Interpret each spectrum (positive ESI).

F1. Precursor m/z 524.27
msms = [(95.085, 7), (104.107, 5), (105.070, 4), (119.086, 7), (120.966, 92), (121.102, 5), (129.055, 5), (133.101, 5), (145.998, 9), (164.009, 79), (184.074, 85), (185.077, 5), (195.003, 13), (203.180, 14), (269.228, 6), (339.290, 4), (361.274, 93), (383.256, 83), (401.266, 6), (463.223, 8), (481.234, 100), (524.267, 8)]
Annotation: By mass alone: 129.055 C6H9O3+, 121.102 C9H13+, 119.086 C9H11+, 104.107 C5H14NO+, 95.085 C7H11+. Eluted at 16.1 min.

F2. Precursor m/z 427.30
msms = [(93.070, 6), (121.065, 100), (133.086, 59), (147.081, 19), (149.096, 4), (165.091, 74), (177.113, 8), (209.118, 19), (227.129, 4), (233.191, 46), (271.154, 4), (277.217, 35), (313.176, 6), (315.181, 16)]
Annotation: By mass alone: 133.086 C6H13O3+, 121.065 C8H9O+, 93.070 C7H9+. Eluted at 13.6 min.

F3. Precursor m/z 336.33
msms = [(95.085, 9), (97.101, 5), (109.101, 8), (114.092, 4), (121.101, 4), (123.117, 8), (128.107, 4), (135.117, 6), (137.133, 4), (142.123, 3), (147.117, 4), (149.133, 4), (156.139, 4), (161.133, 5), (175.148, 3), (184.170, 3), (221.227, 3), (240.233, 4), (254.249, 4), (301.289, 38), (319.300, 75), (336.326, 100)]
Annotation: By mass alone: 135.117 C10H15+, 128.107 C7H14NO+, 123.117 C9H15+, 121.101 C9H13+, 114.092 C6H12NO+, 109.101 C8H13+, 97.101 C7H13+, 95.085 C7H11+. Eluted at 14.7 min.

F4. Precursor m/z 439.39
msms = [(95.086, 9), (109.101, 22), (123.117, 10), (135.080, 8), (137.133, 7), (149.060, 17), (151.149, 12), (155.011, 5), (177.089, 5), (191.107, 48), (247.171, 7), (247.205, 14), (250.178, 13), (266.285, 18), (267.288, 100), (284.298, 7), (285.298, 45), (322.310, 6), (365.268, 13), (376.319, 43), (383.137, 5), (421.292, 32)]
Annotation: By mass alone: 151.149 C11H19+, 137.133 C10H17+, 123.117 C9H15+, 109.101 C8H13+, 95.086 C7H11+. Eluted at 20.9 min.

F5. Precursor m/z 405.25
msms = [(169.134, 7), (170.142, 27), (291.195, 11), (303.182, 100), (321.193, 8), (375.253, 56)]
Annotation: By mass alone: 169.134 C9H17N2O+. Eluted at 11.0 min.

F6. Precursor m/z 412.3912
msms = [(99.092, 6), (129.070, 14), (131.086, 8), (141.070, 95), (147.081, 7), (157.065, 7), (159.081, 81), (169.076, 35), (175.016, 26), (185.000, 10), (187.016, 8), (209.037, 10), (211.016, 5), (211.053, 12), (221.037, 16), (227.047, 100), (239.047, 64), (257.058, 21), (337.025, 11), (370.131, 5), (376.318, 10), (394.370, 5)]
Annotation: By mass alone: 141.070 C11H9+, 131.086 C10H11+, 129.070 C10H9+, 99.092 C5H11N2+. Eluted at 21.0 min.

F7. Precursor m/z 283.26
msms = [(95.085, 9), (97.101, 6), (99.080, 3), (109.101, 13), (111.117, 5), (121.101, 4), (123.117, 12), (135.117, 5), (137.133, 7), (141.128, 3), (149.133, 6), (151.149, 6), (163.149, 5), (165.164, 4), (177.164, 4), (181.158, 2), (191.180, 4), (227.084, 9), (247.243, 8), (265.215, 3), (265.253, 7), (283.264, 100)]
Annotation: No annotation. Eluted at 15.7 min.

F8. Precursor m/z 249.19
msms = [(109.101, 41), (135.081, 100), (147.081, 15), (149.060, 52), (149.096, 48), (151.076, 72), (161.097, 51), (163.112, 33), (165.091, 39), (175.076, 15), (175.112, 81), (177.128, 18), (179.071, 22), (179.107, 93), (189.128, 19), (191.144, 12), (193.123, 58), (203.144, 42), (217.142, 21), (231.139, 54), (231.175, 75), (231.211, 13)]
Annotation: Not annotated. Eluted at 9.8 min.

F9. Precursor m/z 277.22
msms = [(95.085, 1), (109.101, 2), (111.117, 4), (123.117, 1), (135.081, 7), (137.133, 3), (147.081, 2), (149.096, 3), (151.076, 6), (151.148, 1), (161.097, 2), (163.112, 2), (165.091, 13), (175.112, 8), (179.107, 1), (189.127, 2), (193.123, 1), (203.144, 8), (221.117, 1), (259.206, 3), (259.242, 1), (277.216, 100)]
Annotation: Unassigned. Eluted at 21.7 min.

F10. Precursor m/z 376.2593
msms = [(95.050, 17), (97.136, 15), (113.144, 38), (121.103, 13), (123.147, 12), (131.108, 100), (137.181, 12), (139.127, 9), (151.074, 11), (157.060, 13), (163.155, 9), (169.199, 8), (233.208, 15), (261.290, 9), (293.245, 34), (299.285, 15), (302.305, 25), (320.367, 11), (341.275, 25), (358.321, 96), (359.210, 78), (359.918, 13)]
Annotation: By mass alone: 163.155 C6H19N4O+, 95.050 C6H7O+. Eluted at 20.6 min.

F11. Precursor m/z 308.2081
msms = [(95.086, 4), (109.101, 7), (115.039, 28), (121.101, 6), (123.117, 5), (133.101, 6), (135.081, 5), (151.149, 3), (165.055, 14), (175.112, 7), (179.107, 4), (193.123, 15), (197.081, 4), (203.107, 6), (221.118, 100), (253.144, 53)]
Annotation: By mass alone: 133.101 C10H13+, 123.117 C9H15+, 121.101 C9H13+, 109.101 C8H13+. Eluted at 10.8 min.

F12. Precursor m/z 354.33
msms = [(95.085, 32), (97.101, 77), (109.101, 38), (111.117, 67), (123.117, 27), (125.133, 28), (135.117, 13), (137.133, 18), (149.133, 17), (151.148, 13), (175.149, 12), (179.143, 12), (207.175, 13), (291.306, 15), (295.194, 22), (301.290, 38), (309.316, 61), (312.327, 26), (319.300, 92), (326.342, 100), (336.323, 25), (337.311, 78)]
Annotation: By mass alone: 151.148 C11H19+, 149.133 C11H17+, 137.133 C10H17+, 135.117 C10H15+, 125.133 C9H17+, 123.117 C9H15+, 111.117 C8H15+, 109.101 C8H13+, 97.101 C7H13+, 95.085 C7H11+. Eluted at 22.2 min.

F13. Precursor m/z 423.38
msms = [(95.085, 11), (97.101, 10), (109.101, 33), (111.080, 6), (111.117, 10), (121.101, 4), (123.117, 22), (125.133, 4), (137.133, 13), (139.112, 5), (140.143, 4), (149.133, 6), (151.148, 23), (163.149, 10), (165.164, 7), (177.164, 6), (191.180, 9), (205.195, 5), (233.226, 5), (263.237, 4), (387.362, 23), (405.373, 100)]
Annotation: By mass alone: 165.164 C12H21+, 163.149 C12H19+, 151.148 C11H19+, 149.133 C11H17+, 137.133 C10H17+, 123.117 C9H15+, 111.117 C8H15+, 109.101 C8H13+, 97.101 C7H13+, 95.085 C7H11+. Eluted at 23.1 min.

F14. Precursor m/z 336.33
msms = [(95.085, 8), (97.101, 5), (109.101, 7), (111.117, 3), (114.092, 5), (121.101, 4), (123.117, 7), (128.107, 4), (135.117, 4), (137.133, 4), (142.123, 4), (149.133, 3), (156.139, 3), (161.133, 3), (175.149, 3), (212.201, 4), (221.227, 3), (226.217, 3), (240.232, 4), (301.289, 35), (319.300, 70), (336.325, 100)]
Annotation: By mass alone: 135.117 C10H15+, 128.107 C7H14NO+, 123.117 C9H15+, 121.101 C9H13+, 114.092 C6H12NO+, 109.101 C8H13+, 97.101 C7H13+, 95.085 C7H11+. Eluted at 18.9 min.

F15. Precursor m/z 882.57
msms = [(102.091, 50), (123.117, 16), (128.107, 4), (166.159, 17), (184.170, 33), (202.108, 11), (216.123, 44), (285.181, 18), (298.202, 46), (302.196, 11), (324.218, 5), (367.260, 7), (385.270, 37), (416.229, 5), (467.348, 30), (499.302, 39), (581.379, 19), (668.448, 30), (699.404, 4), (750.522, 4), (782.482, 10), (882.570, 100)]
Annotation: By mass alone: 166.159 C11H20N+, 123.117 C9H15+. Eluted at 17.2 min.

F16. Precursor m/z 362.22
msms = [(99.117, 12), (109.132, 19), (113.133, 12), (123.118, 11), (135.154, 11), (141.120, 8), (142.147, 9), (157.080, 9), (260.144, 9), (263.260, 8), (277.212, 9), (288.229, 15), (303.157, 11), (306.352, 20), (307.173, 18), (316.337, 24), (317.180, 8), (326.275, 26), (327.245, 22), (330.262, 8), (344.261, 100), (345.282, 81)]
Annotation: By mass alone: 123.118 C9H15+, 113.133 C8H17+, 99.117 C7H15+. Eluted at 17.3 min.

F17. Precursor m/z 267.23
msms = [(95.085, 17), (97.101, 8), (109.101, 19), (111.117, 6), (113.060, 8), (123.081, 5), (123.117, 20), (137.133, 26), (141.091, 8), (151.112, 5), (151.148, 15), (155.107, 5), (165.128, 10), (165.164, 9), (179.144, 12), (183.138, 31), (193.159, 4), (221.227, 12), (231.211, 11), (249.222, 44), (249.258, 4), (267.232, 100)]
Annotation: By mass alone: 111.117 C8H15+, 109.101 C8H13+, 97.101 C7H13+, 95.085 C7H11+. Eluted at 19.3 min.

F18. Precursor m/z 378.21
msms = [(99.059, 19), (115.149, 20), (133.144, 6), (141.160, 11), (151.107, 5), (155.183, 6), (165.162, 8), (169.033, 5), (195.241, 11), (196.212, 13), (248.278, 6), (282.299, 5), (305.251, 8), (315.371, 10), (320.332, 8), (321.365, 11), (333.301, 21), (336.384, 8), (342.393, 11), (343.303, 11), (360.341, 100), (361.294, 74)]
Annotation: By mass alone: 133.144 C5H17N4+, 115.149 C8H19+. Eluted at 18.8 min.

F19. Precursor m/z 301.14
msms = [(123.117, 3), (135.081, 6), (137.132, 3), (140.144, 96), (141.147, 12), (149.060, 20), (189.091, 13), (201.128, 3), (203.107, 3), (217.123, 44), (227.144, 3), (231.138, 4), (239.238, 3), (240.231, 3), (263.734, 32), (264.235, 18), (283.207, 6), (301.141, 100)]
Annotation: By mass alone: 140.144 C9H18N+, 135.081 C9H11O+. Eluted at 15.0 min.

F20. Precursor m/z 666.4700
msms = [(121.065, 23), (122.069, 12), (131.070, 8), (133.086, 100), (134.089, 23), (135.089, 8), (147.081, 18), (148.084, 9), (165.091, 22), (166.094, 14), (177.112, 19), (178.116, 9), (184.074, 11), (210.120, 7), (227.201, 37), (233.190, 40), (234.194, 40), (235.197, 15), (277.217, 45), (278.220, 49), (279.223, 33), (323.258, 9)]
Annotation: Best ion formula, uncertain: C34H66NO11+. The selected precursor is its M+2 isotope peak. Eluted at 11.1 min.

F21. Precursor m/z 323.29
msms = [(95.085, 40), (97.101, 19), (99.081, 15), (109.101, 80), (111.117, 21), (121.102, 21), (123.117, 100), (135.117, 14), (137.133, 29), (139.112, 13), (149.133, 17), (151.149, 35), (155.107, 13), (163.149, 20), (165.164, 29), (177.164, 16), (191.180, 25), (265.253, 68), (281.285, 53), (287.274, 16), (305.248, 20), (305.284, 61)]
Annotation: By mass alone: 123.117 C9H15+, 121.102 C9H13+, 111.117 C8H15+, 109.101 C8H13+, 99.081 C6H11O+, 97.101 C7H13+, 95.085 C7H11+. Eluted at 21.3 min.

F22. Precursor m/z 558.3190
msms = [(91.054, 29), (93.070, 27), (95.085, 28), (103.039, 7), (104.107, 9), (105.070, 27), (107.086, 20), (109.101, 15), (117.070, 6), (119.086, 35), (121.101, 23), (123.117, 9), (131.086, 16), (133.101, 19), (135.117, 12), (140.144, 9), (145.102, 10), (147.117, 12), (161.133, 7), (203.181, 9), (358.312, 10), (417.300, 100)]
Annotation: By mass alone: 161.133 C12H17+, 147.117 C11H15+, 145.102 C11H13+, 140.144 C9H18N+, 135.117 C10H15+, 133.101 C10H13+, 131.086 C10H11+, 123.117 C9H15+, 121.101 C9H13+, 119.086 C9H11+, 117.070 C9H9+, 109.101 C8H13+, 107.086 C8H11+, 105.070 C8H9+, 104.107 C5H14NO+, 103.039 C4H7O3+, 95.085 C7H11+, 93.070 C7H9+, 91.054 C7H7+. Eluted at 20.9 min.

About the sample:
Sample origin: Homo sapiens
Acquired on: LTQ Orbitrap Velos
Study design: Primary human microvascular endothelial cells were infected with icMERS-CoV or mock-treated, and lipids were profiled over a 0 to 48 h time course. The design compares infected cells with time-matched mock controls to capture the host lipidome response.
Sample metadata: extract: MPLEx chloroform phase (lipids); method: lipidomics, positive mode, HSS T3 column, LTQ Orbitrap Velos; time: 36 h; treatment: mock infection; material: primary human microvascular endothelial cells
Data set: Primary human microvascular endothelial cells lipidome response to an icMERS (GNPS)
